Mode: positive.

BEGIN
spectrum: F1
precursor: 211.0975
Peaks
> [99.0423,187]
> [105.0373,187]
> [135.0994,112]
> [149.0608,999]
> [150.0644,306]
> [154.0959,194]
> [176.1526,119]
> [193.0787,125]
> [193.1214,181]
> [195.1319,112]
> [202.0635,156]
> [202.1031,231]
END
Ion formula C11H15O4+; adduct and structure open. This scan alone may not settle the call. RT = 161 s

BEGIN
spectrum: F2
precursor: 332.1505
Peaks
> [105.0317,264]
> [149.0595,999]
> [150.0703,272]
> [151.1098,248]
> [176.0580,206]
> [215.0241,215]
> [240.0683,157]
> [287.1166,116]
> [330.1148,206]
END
C18H22NO5+; most likely C18H18O5 as [M+NH4]+. No structure assigned. This scan alone may not settle the call. Confidence 0.71. RT = 159 s.
Structure candidates for C18H18O5 [M+NH4]+, most likely first: Diethylene glycol dibenzoate, O=C(OCCOCCOC(=O)c1ccccc1)c1ccccc1, p=32%; not listed, p=68%
Annotated peaks: 105.0317: C7H5O+; 149.0595: C9H9O2+

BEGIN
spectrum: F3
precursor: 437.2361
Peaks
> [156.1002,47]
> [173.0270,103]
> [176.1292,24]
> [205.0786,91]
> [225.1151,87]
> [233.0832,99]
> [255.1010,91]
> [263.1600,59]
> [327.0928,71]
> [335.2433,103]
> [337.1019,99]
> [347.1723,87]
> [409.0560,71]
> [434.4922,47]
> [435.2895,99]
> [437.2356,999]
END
Ion formula C18H38NaO10+; adduct and structure open. This ion alone may not settle the call. RT = 156 s

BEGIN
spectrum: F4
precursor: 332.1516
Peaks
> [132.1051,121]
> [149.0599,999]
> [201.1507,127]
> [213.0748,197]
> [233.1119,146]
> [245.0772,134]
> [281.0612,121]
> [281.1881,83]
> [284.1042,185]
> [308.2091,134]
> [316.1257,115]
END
Likely Diethylene glycol dibenzoate, O=C(OCCOCCOC(=O)c1ccccc1)c1ccccc1 (C18H18O5, [M+NH4]+). Likely class: Benzene and substituted derivatives. This scan alone may not settle the call. Confidence 0.87. RT = 87 s.
Structure candidates for C18H18O5 [M+NH4]+, most likely first: Diethylene glycol dibenzoate, O=C(OCCOCCOC(=O)c1ccccc1)c1ccccc1, p=87%; not listed, p=13%
Annotated peaks: 149.0599: C9H9O2+ (piece *CCOC(=O)c1ccccc1); 213.0748: C10H13O5+

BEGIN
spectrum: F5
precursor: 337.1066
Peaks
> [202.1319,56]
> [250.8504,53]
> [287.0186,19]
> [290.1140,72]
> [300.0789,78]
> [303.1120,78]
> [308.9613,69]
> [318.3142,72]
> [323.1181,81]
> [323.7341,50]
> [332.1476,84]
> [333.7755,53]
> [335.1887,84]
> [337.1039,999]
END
Ion formula probably C18H18NaO5+. This ion alone may not settle the call. RT = 81 s

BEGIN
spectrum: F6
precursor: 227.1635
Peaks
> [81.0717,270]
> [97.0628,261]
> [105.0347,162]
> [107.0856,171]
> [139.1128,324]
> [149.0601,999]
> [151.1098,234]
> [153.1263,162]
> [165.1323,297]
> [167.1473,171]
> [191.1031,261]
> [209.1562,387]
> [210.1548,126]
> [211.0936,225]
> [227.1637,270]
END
Ion formula probably C13H23O3+. Some main peaks are unassigned, so the spectrum may be mixed. RT = 91 s

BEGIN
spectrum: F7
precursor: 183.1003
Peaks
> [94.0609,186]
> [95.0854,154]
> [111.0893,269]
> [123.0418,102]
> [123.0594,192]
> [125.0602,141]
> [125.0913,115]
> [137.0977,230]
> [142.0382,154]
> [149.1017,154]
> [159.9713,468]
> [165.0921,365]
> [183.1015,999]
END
Ion formula C10H15O3+; adduct and structure open. This scan alone may not settle the call. RT = 160 s

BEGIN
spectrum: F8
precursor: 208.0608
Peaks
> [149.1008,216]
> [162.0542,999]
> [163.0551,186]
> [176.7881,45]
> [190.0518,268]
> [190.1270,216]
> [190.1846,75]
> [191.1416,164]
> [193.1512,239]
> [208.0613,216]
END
Ion formula C10H10NO4+; adduct and structure open. This scan alone may not settle the call. Confidence 0.95. RT = 120 s.
Annotated peaks: 162.0542: C9H8NO2+; 190.0518: C10H8NO3+; 208.0613: C10H10NO4+ (precursor)

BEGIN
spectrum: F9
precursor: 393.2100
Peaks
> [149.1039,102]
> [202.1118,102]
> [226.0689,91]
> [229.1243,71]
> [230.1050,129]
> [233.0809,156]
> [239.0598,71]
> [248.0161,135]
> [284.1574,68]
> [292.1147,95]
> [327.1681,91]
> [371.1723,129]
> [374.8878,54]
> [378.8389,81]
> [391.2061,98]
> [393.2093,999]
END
Ion formula C16H34NaO9+; adduct and structure open. This ion alone may not settle the call. RT = 147 s

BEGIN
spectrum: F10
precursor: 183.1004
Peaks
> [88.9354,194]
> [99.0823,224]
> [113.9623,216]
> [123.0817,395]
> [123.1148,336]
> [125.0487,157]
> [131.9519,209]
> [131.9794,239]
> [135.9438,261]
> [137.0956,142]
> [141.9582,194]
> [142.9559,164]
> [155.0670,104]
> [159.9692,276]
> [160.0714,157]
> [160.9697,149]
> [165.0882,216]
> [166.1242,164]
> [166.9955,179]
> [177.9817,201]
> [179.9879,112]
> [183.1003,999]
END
Ion formula probably C8H16NaO3+. This scan alone may not settle the call. RT = 92 s

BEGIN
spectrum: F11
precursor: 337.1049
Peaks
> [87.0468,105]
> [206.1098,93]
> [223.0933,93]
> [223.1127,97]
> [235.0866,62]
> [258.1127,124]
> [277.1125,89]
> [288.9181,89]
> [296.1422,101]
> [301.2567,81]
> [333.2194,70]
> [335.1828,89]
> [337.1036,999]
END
Ion formula probably C18H18NaO5+. This ion alone may not settle the call. RT = 114 s

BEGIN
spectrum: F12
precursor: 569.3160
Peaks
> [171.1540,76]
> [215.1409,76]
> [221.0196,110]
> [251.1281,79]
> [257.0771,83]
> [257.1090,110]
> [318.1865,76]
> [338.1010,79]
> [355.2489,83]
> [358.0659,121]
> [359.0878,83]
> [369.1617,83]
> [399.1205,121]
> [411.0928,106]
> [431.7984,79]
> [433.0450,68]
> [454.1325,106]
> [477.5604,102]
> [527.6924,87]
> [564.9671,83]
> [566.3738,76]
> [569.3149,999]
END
Ion formula probably C24H50NaO13+. This ion alone may not settle the call. RT = 172 s

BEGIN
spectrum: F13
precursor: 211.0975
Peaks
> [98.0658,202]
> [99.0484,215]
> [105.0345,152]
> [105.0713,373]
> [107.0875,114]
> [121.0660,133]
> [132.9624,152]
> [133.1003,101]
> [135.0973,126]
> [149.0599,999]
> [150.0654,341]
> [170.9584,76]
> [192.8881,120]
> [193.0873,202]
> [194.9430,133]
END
Ion formula probably C11H15O4+. Confidence 0.55. RT = 88 s.
Annotated peaks: 105.0345: C7H5O+; 105.0713: C8H9+; 107.0875: C8H11+; 121.0660: C8H9O+; 133.1003: C10H13+; 149.0599: C9H9O2+; 193.0873: C11H13O3+

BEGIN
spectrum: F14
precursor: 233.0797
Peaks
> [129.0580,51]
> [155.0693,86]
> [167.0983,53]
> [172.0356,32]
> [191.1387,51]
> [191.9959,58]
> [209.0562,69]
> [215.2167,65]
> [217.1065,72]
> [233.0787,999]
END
Ion formula probably C11H14NaO4+. This scan alone may not settle the call. RT = 86 s

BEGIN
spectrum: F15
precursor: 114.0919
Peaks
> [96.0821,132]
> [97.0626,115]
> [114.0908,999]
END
C6H12NO+; most likely C6H11NO as [M+H]+. No structure assigned. This scan alone may not settle the call. Confidence 0.91. RT = 85 s.
Structure candidates for C6H11NO [M+H]+, most likely first: Caprolactam, OC1=NCCCCC1, p=32%; not listed, p=68%
Annotated peaks: 96.0821: C6H10N+; 114.0908: C6H12NO+ (precursor)

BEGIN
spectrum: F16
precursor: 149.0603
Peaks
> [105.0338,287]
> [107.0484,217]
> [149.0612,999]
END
Ion formula probably C9H9O2+. May be an in-source fragment. Confidence 0.72. RT = 53 s.
Annotated peaks: 105.0338: C7H5O+; 107.0484: C7H7O+; 149.0612: C9H9O2+ (precursor)

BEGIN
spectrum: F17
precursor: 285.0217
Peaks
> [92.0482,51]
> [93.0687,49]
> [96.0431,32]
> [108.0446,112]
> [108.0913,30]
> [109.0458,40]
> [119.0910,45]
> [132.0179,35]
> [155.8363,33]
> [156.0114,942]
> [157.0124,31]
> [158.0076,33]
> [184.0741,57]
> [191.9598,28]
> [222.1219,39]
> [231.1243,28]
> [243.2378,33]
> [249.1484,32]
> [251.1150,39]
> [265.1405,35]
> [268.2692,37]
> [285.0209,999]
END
Tentatively Sulfachloropyridazine, Nc1ccc(S(=O)(=O)Nc2ccc(Cl)nn2)cc1 (C10H9ClN4O2S, [M+H]+). Likely class: Benzene and substituted derivatives. Confidence 0.56. RT = 165 s.
Structure candidates for C10H9ClN4O2S [M+H]+, most likely first: Sulfachloropyridazine, Nc1ccc(S(=O)(=O)Nc2ccc(Cl)nn2)cc1, p=56%; Sulfaclozine, Nc1ccc(S(=O)(=O)Nc2cncc(Cl)n2)cc1, p=34%; sulfachlorpyrazine, Nc1ccc(S(=O)(=O)Nc2cnc(Cl)cn2)cc1, p=4%; not listed, p=6%
Annotated peaks: 92.0482: C6H6N+; 93.0687: C7H9+; 108.0446: C6H6NO+; 156.0114: C6H6NO2S+; 285.0209: C10H10ClN4O2S+ (precursor)

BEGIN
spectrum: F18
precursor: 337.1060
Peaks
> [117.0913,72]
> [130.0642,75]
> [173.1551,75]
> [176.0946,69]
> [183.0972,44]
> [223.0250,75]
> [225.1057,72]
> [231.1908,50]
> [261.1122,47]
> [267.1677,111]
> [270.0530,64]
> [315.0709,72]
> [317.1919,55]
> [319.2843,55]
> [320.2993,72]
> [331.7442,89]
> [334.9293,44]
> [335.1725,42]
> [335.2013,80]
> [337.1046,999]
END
Ion formula probably C18H18NaO5+. This ion alone may not settle the call. RT = 147 s

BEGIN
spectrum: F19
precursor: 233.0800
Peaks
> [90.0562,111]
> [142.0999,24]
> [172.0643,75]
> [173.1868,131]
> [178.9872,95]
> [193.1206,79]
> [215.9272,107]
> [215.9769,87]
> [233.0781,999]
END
Ion formula probably C11H14NaO4+. This ion alone may not settle the call. RT = 111 s

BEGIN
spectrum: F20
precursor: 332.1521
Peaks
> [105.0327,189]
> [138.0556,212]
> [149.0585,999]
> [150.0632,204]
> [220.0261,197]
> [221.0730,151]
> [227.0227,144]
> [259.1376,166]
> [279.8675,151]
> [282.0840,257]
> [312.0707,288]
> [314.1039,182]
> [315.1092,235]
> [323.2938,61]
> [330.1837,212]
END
Ion formula C18H22NO5+; adduct and structure open. This scan alone may not settle the call. RT = 123 s

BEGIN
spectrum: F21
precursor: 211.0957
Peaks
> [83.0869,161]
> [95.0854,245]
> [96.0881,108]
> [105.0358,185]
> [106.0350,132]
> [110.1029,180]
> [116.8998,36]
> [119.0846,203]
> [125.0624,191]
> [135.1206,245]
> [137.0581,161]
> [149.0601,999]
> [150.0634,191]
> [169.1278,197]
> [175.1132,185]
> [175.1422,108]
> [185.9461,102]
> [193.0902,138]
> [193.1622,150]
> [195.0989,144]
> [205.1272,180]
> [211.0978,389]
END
Ion formula C11H15O4+; adduct and structure open. This scan alone may not settle the call. RT = 118 s

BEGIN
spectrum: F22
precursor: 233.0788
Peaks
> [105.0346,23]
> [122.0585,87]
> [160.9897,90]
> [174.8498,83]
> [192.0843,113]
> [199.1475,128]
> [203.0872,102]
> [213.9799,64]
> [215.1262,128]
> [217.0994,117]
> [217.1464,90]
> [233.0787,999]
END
Ion formula probably C11H14NaO4+. This ion alone may not settle the call. RT = 137 s

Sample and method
Organism or sample type: Homo sapiens
MS platform: maXis
Study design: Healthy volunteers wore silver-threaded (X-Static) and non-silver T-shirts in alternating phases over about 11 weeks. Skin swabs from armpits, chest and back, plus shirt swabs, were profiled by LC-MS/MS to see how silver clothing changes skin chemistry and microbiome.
Material: skin swab, lower back
Clinical group: healthy
Method: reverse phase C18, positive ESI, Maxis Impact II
Time: Week 11
Title: Lululemon clothes study
